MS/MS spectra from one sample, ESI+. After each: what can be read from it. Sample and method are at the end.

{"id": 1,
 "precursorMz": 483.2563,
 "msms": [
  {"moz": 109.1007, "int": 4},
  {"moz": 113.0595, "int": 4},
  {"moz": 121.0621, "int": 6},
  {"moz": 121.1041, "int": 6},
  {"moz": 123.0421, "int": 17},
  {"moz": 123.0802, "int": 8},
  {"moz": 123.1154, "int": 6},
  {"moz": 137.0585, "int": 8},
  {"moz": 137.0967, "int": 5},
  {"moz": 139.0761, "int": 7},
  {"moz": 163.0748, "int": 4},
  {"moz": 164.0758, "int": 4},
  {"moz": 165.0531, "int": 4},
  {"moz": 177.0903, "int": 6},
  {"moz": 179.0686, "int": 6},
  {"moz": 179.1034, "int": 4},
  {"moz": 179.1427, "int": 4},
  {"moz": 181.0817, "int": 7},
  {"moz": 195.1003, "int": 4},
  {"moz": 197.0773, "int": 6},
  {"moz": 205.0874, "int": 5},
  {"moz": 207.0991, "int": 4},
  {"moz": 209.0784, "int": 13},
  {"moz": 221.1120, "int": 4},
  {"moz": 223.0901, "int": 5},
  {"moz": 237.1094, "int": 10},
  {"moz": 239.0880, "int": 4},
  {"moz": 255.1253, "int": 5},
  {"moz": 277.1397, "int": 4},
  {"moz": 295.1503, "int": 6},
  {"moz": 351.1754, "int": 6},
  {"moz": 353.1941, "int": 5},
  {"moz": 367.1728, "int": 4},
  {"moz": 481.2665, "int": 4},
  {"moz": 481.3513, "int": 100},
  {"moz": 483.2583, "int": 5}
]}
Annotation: Low-mass fragments fit 139.0761 C8H11O2+, 123.0802 C8H11O+. No formula scored well. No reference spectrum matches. RT 9.2 min.

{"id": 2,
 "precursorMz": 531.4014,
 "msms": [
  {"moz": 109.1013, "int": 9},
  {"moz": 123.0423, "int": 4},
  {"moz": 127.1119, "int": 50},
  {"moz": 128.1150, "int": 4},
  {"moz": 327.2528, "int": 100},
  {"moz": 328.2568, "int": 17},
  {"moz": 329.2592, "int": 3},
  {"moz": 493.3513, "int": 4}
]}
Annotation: Low-mass fragments fit 127.1119 C8H15O+, 109.1013 C8H13+. No formula scored well. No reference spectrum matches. RT 9.7 min.

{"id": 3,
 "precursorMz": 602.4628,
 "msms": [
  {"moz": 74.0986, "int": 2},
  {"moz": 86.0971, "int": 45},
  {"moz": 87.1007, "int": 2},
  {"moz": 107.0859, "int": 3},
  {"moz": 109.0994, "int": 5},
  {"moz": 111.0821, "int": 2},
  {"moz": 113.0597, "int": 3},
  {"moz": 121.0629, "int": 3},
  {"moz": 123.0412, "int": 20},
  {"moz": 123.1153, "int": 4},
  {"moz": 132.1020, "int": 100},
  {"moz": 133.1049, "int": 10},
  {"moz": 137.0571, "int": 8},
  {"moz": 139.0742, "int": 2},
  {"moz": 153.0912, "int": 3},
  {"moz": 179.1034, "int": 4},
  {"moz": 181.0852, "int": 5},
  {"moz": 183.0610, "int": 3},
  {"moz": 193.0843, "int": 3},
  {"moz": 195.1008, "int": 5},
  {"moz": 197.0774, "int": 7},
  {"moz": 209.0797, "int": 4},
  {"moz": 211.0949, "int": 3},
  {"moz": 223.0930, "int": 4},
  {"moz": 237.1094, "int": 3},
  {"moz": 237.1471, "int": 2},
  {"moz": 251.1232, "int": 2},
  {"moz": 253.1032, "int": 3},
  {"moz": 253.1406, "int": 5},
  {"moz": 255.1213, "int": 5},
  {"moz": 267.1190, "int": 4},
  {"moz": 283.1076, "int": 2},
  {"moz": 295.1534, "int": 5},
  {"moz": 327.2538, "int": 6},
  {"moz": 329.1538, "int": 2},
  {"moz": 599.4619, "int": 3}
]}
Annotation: Low-mass fragments fit 132.1020 C6H14NO2+, 86.0971 C5H12N+. Commonly read as 86.0971 (leucine or isoleucine immonium), though other structures fit. No formula scored well. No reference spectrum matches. RT 9.7 min.

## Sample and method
Organism: Homo sapiens
Mass spectrometer: maXis
Material: milk feed
Method: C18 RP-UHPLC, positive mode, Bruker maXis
Clinical group: preterm infant
Study: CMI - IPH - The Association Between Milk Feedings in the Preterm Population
